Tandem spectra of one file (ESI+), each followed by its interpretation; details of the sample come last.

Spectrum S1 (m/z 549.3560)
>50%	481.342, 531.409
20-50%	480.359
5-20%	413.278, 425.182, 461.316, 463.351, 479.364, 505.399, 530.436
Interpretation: Ion formula probably C35H49O5+. This ion alone may not settle the call. Retention time: 10.0 min.

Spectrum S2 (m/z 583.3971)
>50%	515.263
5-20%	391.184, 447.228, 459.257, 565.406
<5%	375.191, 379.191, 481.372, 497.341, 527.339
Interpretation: Composition C36H55O6+; not identified further. This scan alone may not settle the call. Much of the strong signal is not assigned to this ion. Retention time: 10.0 min.

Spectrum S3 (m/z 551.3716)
>50%	483.310 [C30H43O5+ (loss of C5H8)]
20-50%	427.240, 533.416
5-20%	357.207, 395.283, 415.260, 465.341, 481.326
<5%	425.284, 532.465
Interpretation: Ion formula probably C35H51O5+. This scan alone may not settle the call. Confidence 0.75. Retention time: 10.0 min.

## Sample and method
Source given for the study: soil microbial community
Mass spectrometer: LTQ Orbitrap Velos Pro
Preparation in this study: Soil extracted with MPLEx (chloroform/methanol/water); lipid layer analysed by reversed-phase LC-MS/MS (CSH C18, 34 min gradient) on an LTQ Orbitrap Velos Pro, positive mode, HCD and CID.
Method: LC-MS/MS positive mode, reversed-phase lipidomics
Treatment: dry soil, no rewetting
Time: 0 min after wet-up
Material: arid grassland soil
Data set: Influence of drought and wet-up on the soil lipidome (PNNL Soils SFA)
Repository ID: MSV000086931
